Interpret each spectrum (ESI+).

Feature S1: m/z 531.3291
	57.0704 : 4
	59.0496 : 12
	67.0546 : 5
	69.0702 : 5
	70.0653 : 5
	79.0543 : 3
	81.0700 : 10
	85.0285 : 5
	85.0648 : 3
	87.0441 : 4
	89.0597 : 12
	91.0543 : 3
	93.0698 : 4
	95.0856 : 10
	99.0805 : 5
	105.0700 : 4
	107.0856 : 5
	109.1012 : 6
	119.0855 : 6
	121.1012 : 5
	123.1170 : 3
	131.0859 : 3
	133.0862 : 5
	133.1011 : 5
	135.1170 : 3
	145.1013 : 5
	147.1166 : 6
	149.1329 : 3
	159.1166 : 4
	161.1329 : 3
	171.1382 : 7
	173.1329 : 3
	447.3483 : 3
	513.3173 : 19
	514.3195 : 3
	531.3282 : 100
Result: Precursor loses H2O to 513.3173. By mass alone: 173.1329 C13H17+, 171.1382 C10H19O2+, 161.1329 C12H17+, 159.1166 C12H15+, 149.1329 C11H17+, 147.1166 C11H15+, 145.1013 C11H13+, 135.1170 C10H15+, 131.0859 C10H11+, 123.1170 C9H15+, 119.0855 C9H11+, 109.1012 C8H13+, 107.0856 C8H11+, 105.0700 C8H9+, 99.0805 C6H11O+, 95.0856 C7H11+, 93.0698 C7H9+, 91.0543 C7H7+, 89.0597 C4H9O2+, 87.0441 C4H7O2+, 85.0648 C5H9O+, 85.0285 C4H5O2+, 81.0700 C6H9+, 79.0543 C6H7+, 70.0653 C4H8N+, 69.0702 C5H9+, 67.0546 C5H7+, 59.0496 C3H7O+, 57.0704 C4H9+. Commonly read as 91.0543 (benzyl or tropylium), 89.0597 (polyethylene glycol unit), 70.0653 (proline immonium), though other structures fit. Tentative formulas, best first: C26H47N2O9+ (score 0.19, explains 100%). RT = 306 s

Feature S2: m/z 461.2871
	67.0545 : 26 = C5H7+
	69.0703 : 25 = C5H9+
	79.0544 : 22 = C6H7+
	81.0700 : 60 = C6H9+
	85.0649 : 30 = C5H9O+
	91.0542 : 27 = C7H7+
	93.0699 : 47 = C7H9+
	95.0855 : 67 = C7H11+
	105.0699 : 53 = C8H9+
	107.0855 : 42 = C8H11+
	109.1011 : 34 = C8H13+
	119.0856 : 79 = C9H11+
	121.1010 : 35
	131.0856 : 51 = C10H11+
	133.1013 : 48
	135.1169 : 26 = C10H15+
	143.0856 : 23 = C11H11+
	145.1011 : 100 = C11H13+
	147.1169 : 99 = C11H15+
	149.0961 : 32 = C10H13O+
	157.1011 : 21 = C12H13+
	159.1169 : 40 = C12H15+
	161.1326 : 42 = C12H17+
	163.1117 : 26 = C11H15O+
	165.0911 : 25 = C10H13O2+
	185.1321 : 31 = C14H17+
	187.1481 : 86 = C14H19+
	203.1432 : 80 = C14H19O+
	204.1466 : 24
	205.1589 : 41 = C14H21O+
	263.1639 : 80 = C16H23O3+ (loss of C9H19NaO3)
	264.1672 : 30
	265.1799 : 33 = C16H25O3+ (loss of C9H17NaO3)
	373.1361 : 31
	391.1463 : 89
	392.1494 : 44
Result: Ion C25H42NaO6+, likely [M+Na]+ of C25H42O6; structure open. (p = 0.75). RT = 307 s

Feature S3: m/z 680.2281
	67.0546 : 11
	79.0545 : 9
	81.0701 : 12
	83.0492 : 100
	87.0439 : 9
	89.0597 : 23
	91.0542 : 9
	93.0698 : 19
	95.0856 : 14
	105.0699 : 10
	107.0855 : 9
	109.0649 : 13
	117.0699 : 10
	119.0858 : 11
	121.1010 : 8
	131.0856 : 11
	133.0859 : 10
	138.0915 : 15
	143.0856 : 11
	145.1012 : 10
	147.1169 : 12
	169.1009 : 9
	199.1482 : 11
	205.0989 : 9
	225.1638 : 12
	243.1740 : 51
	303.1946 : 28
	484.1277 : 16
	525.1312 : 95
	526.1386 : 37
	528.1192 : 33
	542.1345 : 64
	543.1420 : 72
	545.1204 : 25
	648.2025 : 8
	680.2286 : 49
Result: By mass alone: 169.1009 C13H13+, 147.1169 C11H15+, 145.1012 C11H13+, 143.0856 C11H11+, 138.0915 C8H12NO+, 131.0856 C10H11+, 119.0858 C9H11+, 117.0699 C9H9+, 109.0649 C7H9O+, 107.0855 C8H11+, 105.0699 C8H9+, 95.0856 C7H11+, 93.0698 C7H9+, 91.0542 C7H7+, 89.0597 C4H9O2+, 87.0439 C4H7O2+, 83.0492 C5H7O+, 81.0701 C6H9+, 79.0545 C6H7+, 67.0546 C5H7+. Commonly read as 89.0597 (polyethylene glycol unit), though other structures fit. RT = 307 s

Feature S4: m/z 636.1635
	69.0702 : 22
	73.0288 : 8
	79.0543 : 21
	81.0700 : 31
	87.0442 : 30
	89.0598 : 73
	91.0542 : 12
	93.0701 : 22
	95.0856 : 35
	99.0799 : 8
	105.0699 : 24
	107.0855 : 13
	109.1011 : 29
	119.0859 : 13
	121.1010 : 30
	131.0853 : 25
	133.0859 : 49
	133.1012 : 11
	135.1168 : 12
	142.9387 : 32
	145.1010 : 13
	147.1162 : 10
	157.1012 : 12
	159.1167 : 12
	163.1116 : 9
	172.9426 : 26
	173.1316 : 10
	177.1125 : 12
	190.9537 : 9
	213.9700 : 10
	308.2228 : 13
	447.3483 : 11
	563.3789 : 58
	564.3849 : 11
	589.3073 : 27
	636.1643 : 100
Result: By mass alone: 163.1116 C11H15O+, 159.1167 C12H15+, 157.1012 C12H13+, 147.1162 C11H15+, 145.1010 C11H13+, 135.1168 C10H15+, 131.0853 C10H11+, 119.0859 C9H11+, 109.1011 C8H13+, 107.0855 C8H11+, 105.0699 C8H9+, 95.0856 C7H11+, 93.0701 C7H9+, 91.0542 C7H7+, 89.0598 C4H9O2+, 87.0442 C4H7O2+, 81.0700 C6H9+, 79.0543 C6H7+, 73.0288 C3H5O2+, 69.0702 C5H9+. Commonly read as 91.0542 (benzyl or tropylium), 89.0598 (polyethylene glycol unit), though other structures fit. RT = 308 s

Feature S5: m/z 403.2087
	55.0547 : 5 = C4H7+
	67.0546 : 10 = C5H7+
	69.0702 : 9 = C5H9+
	71.0858 : 5 = C5H11+
	79.0543 : 7 = C6H7+
	81.0701 : 20 = C6H9+
	91.0541 : 6 = C7H7+
	93.0699 : 12 = C7H9+
	95.0855 : 20 = C7H11+
	105.0700 : 16 = C8H9+
	107.0856 : 14 = C8H11+
	109.1010 : 12 = C8H13+
	119.0854 : 11 = C9H11+
	121.1010 : 11
	123.1166 : 6 = C9H15+
	131.0854 : 5 = C10H11+
	133.1010 : 8
	135.1167 : 9 = C10H15+
	137.0596 : 12 = C8H9O2+
	145.1010 : 8 = C11H13+
	147.1169 : 25 = C11H15+
	149.0958 : 7 = C10H13O+
	149.1325 : 8 = C11H17+
	151.1112 : 5 = C10H15O+
	159.1167 : 7 = C12H15+
	161.1323 : 8 = C12H17+
	165.0906 : 6 = C10H13O2+
	187.1481 : 5 = C14H19+
	189.1270 : 5 = C13H17O+
	189.1639 : 5 = C14H21+
	339.2307 : 6
	358.1916 : 10
	367.2251 : 4
	384.3342 : 4
	385.2369 : 10
	403.2100 : 100 = precursor
Result: Ion C21H32NaO6+, likely [M+Na]+ of C21H32O6; structure open. (p = 0.86). RT = 308 s

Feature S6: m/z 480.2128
	67.0546 : 14 = C5H7+
	69.0702 : 11 = C5H9+
	79.0544 : 8 = C6H7+
	81.0700 : 30 = C6H9+
	85.0649 : 16 = C5H9O+
	93.0699 : 16 = C7H9+
	95.0855 : 26 = C7H11+
	99.0804 : 13 = C6H11O+
	105.0698 : 11 = C8H9+
	107.0855 : 12 = C8H11+
	109.1012 : 16 = C8H13+
	119.0854 : 13 = C9H11+
	121.1012 : 12
	131.0855 : 10 = C10H11+
	133.1011 : 10
	135.1166 : 11 = C10H15+
	145.1012 : 10 = C11H13+
	147.1168 : 11 = C11H15+
	149.0960 : 10 = C10H13O+
	159.1168 : 13 = C12H15+
	161.1326 : 11 = C12H17+
	185.1328 : 7 = C14H17+
	271.1441 : 14 = C16H19N2O2+
	273.1232 : 20 = C15H17N2O3+
	299.1383 : 100 = C17H19N2O3+ (loss of C9H11NO3)
	300.1418 : 8
	330.1590 : 7 = C21H20N3O+ (loss of C5H10O5)
	389.1740 : 9 = C25H25O4+ (loss of CH5N3O2)
	392.1971 : 15 = C23H26N3O3+ (loss of C3H4O3)
	407.2938 : 8
	425.3048 : 8
	443.3165 : 10
	452.2180 : 58 = C25H30N3O5+ (loss of CO)
	462.2023 : 85 = C26H28N3O5+ (loss of H2O)
	463.2056 : 10
	480.2127 : 80 = precursor
Result: Ion formula probably C26H30N3O6+. (p = 0.78). RT = 309 s.
Structure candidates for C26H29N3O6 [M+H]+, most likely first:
- C=CC1=C(C)C(=Cc2[nH]c(Cc3[nH]c(C=O)c(C)c3CCC(=O)O)c(CCC(=O)O)c2C)NC1=O, p=5%
- C=CC1=C(C)C(=O)NC1=Cc1[nH]c(Cc2[nH]c(C=O)c(C)c2CCC(=O)O)c(CCC(=O)O)c1C, p=5%
- other, p=90%

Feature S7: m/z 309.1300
	55.0547 : 3 = C4H7+
	57.0704 : 3 = C4H9+
	67.0546 : 4 = C5H7+
	69.0702 : 7 = C5H9+
	79.0545 : 5 = C6H7+
	81.0700 : 9 = C6H9+
	83.0492 : 3 = C5H7O+
	83.0856 : 3 = C6H11+
	85.0650 : 2 = C5H9O+
	91.0542 : 2 = C7H7+
	93.0699 : 12 = C7H9+
	95.0855 : 10 = C7H11+
	97.0649 : 2 = C6H9O+
	97.1010 : 2 = C7H13+
	105.0702 : 4 = C8H9+
	107.0855 : 13 = C8H11+
	109.1013 : 5 = C8H13+
	119.0857 : 2 = C9H11+ (loss of C5H11NaO6)
	121.1012 : 14
	123.0806 : 8 = C8H11O+ (loss of C6H11NaO5)
	123.1170 : 2 = C9H15+ (loss of C5H7NaO6)
	125.0962 : 6 = C8H13O+ (loss of C6H9NaO5)
	131.0854 : 2 = C10H11+ (loss of C4H11NaO6)
	133.1014 : 3
	135.1170 : 2 = C10H15+ (loss of C4H7NaO6)
	139.1115 : 3 = C9H15O+ (loss of C5H7NaO5)
	149.0961 : 11 = C10H13O+ (loss of C4H9NaO5)
	149.1328 : 3 = C11H17+ (loss of C3H5NaO6)
	167.1066 : 7 = C10H15O2+ (loss of C4H7NaO4)
	167.1434 : 3 = C11H19O+ (loss of C3H3NaO5)
	189.0893 : 2 = C10H14NaO2+ (loss of C4H8O4)
	227.1277 : 6 = C12H19O4+ (loss of C2H3NaO2)
	249.1100 : 27 = C12H18NaO4+ (loss of C2H4O2)
	249.1463 : 8
	286.9322 : 3
	309.1310 : 100 = precursor
Result: Ion C14H22NaO6+, likely [M+Na]+ of C14H22O6; structure open. (p = 0.71). RT = 309 s

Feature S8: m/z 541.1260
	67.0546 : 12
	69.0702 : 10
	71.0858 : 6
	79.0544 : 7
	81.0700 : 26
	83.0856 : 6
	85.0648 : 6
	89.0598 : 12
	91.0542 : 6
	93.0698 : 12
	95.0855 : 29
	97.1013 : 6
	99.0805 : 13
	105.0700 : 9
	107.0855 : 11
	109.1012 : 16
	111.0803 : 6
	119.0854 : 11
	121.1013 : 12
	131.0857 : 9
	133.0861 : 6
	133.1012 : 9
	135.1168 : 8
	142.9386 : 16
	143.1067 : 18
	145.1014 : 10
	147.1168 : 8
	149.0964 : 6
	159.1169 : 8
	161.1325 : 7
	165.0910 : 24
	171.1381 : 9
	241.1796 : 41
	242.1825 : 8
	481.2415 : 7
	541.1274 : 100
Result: By mass alone: 171.1381 C10H19O2+, 161.1325 C12H17+, 159.1169 C12H15+, 149.0964 C10H13O+, 147.1168 C11H15+, 145.1014 C11H13+, 143.1067 C8H15O2+, 135.1168 C10H15+, 131.0857 C10H11+, 119.0854 C9H11+, 111.0803 C7H11O+, 109.1012 C8H13+, 107.0855 C8H11+, 105.0700 C8H9+, 99.0805 C6H11O+, 97.1013 C7H13+, 95.0855 C7H11+, 93.0698 C7H9+, 91.0542 C7H7+, 89.0598 C4H9O2+, 85.0648 C5H9O+, 83.0856 C6H11+, 81.0700 C6H9+, 79.0544 C6H7+, 71.0858 C5H11+, 69.0702 C5H9+, 67.0546 C5H7+. Commonly read as 89.0598 (polyethylene glycol unit), though other structures fit. Tentative formulas, best first: C17H25N4O16+ (score 0.27, explains 95%); C16H29O20+ (score 0.26, explains 95%). RT = 309 s

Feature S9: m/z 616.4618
	57.0340 : 7 = C3H5O+
	59.0496 : 100 = C3H7O+
	60.0529 : 1
	99.0804 : 2
	101.0961 : 2
	115.0753 : 4
	117.0910 : 36 = C6H13O2+
	175.1329 : 12 = C9H19O3+
	233.1748 : 4
	447.3468 : 2
Result: [M+NH4]+ of C30H62O11, probably PPG (10), CC(O)COC(C)COC(C)COC(C)COC(C)COC(C)COC(C)COC(C)COC(C)COC(C)CO. Class: Organooxygen compounds. (p = 0.81). RT = 311 s.
Structure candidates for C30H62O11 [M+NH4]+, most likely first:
- PPG (10), CC(O)COC(C)COC(C)COC(C)COC(C)COC(C)COC(C)COC(C)COC(C)COC(C)CO, p=81%
- CC(O)COC(C)COC(C)COC(C)COC(C)COCC(C)OCC(C)OCC(C)OCC(C)OCC(C)O, p=6%
- other, p=13%

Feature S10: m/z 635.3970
	69.0702 : 1
	81.0701 : 2
	87.0441 : 1
	89.0598 : 4 = C4H9O2+
	93.0701 : 1
	95.0856 : 2
	105.0702 : 1
	107.0857 : 2
	109.1012 : 1
	119.0857 : 1
	131.0858 : 1
	133.0858 : 3
	133.1014 : 1
	135.1172 : 1
	145.1014 : 2
	147.1171 : 1
	172.9428 : 1
	177.1123 : 1
	313.1992 : 1
	371.2393 : 1
	459.3464 : 2
	505.3371 : 2
	563.3770 : 57
	564.3818 : 7
	589.3102 : 2
	635.3981 : 100 = precursor
Result: Tentatively CCCCCCCC(=O)OCCOCCOCCOCCOCCOCCOCCOCCOCCOCCOCC (C30H60O12, [M+Na]+). This ion alone may not settle the call. (p = 0.53). RT = 313 s

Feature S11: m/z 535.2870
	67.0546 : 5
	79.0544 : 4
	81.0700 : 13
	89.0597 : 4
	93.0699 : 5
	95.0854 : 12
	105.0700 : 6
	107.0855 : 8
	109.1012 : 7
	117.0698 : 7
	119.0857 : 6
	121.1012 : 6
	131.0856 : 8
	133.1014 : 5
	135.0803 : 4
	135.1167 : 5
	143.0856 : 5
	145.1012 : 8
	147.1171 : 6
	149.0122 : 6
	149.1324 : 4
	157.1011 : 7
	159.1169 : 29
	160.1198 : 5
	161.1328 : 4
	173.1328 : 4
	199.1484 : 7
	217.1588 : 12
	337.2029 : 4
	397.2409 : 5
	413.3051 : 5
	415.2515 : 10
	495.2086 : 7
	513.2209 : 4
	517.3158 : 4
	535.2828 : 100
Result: By mass alone: 173.1328 C13H17+, 161.1328 C12H17+, 159.1169 C12H15+, 157.1011 C12H13+, 149.1324 C11H17+, 147.1171 C11H15+, 145.1012 C11H13+, 143.0856 C11H11+, 135.1167 C10H15+, 131.0856 C10H11+, 119.0857 C9H11+, 117.0698 C9H9+, 109.1012 C8H13+, 107.0855 C8H11+, 105.0700 C8H9+, 95.0854 C7H11+, 93.0699 C7H9+, 89.0597 C4H9O2+, 81.0700 C6H9+, 79.0544 C6H7+, 67.0546 C5H7+. RT = 313 s

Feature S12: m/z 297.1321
	55.0548 : 2
	56.9652 : 3
	57.0703 : 3
	67.0546 : 3
	69.0338 : 3
	69.0702 : 2
	81.0336 : 2
	81.0700 : 5 = C6H9+
	83.0491 : 2
	83.0856 : 3
	93.0699 : 2
	95.0855 : 5 = C7H11+
	105.0699 : 3
	107.0854 : 4
	109.1012 : 4
	111.0441 : 2
	121.1012 : 2
	123.0801 : 2
	129.0548 : 2
	133.0648 : 100 = C9H9O+ (loss of C6H12O5)
	134.0681 : 4
	135.1166 : 2
	147.1171 : 2
	159.1169 : 2
	176.0774 : 2
	196.0935 : 2
	206.1139 : 4
	215.1195 : 13
	224.1246 : 36
	233.1297 : 10
	236.1336 : 2
	242.1354 : 2
	245.1391 : 8
	254.1446 : 12
	256.1451 : 3
	265.1503 : 2
Result: Ion formula probably C15H21O6+. This scan alone may not settle the call. (p = 0.73). RT = 314 s

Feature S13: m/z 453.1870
	57.0703 : 6 = C4H9+
	67.0546 : 7 = C5H7+
	69.0703 : 8 = C5H9+
	79.0543 : 5 = C6H7+
	81.0700 : 20 = C6H9+
	83.0856 : 5 = C6H11+
	85.0648 : 6 = C5H9O+
	89.0597 : 9
	93.0699 : 9 = C7H9+
	95.0855 : 16 = C7H11+
	99.0805 : 5 = C6H11O+
	105.0698 : 6 = C8H9+
	107.0855 : 11 = C8H11+
	109.1012 : 12 = C8H13+
	119.0855 : 7 = C9H11+
	121.1012 : 8
	123.1168 : 9 = C9H15+
	131.0852 : 5 = C10H11+
	133.1011 : 9
	135.1167 : 7 = C10H15+
	145.1016 : 6 = C11H13+
	147.1168 : 8 = C11H15+
	149.0963 : 5 = C10H13O+
	159.1173 : 6 = C12H15+
	161.1323 : 6 = C12H17+
	171.1380 : 100 = C10H19O2+
	173.1327 : 5 = C13H17+
	187.1483 : 4
	241.1786 : 10
	280.2631 : 8
	381.2769 : 5
	399.2877 : 4
	413.2663 : 9
	417.2966 : 4
	447.3463 : 5
	453.1883 : 66 = precursor
Result: Ion formula probably C24H30NaO7+. This ion alone may not settle the call. (p = 0.69). RT = 314 s

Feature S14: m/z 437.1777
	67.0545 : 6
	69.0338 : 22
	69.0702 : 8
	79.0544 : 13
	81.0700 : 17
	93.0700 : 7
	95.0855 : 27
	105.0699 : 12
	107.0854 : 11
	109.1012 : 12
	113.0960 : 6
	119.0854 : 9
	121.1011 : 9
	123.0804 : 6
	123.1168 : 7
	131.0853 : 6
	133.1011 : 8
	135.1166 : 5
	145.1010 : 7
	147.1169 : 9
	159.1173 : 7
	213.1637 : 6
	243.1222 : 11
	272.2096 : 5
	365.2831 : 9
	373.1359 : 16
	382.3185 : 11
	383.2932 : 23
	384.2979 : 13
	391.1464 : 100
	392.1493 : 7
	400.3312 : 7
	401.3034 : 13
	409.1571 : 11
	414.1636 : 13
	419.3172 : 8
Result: By mass alone: 159.1173 C12H15+, 147.1169 C11H15+, 145.1010 C11H13+, 135.1166 C10H15+, 131.0853 C10H11+, 123.1168 C9H15+, 123.0804 C8H11O+, 119.0854 C9H11+, 113.0960 C7H13O+, 109.1012 C8H13+, 107.0854 C8H11+, 105.0699 C8H9+, 95.0855 C7H11+, 93.0700 C7H9+, 81.0700 C6H9+, 79.0544 C6H7+, 69.0702 C5H9+, 69.0338 C4H5O+, 67.0545 C5H7+. RT = 314 s

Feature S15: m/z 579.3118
	57.0702 : 8 = C4H9+
	67.0545 : 12 = C5H7+
	69.0700 : 9 = C5H9+
	71.0859 : 9 = C5H11+
	79.0542 : 8 = C6H7+
	81.0701 : 18 = C6H9+
	83.0853 : 7 = C6H11+
	85.1010 : 7 = C6H13+
	87.0439 : 8 = C4H7O2+
	89.0597 : 29 = C4H9O2+
	93.0701 : 9 = C7H9+
	95.0855 : 24 = C7H11+
	105.0697 : 7 = C8H9+
	107.0854 : 16 = C8H11+
	109.1012 : 13 = C8H13+
	119.0850 : 9 = C9H11+
	121.1012 : 12
	123.1162 : 8 = C9H15+
	133.0854 : 13
	133.1007 : 8
	135.1166 : 9 = C10H15+
	143.0338 : 17 = C6H7O4+
	145.0493 : 11 = C6H9O4+
	145.1007 : 8 = C11H13+
	147.1162 : 8 = C11H15+
	149.1320 : 6 = C11H17+
	161.1319 : 6 = C12H17+
	172.9419 : 8
	190.9525 : 7
	249.1852 : 15 = C16H25O2+
	268.0531 : 16
	277.2153 : 16 = C18H29O2+
	398.2409 : 6 = C20H34N2O6+•
	416.2548 : 11 = C25H36O5+•
	496.2146 : 12
	579.3140 : 100 = precursor
Result: Ion formula probably C26H47N2O12+. This ion alone may not settle the call. (p = 0.59). RT = 315 s

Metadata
Species: Homo sapiens
Instrument: Q Exactive
Study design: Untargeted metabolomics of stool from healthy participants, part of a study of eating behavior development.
Method: C18 RP-UHPLC, Q Exactive, positive mode
Extract: ethanol-water (9:1)
Clinical group: healthy
Material: stool
Dataset: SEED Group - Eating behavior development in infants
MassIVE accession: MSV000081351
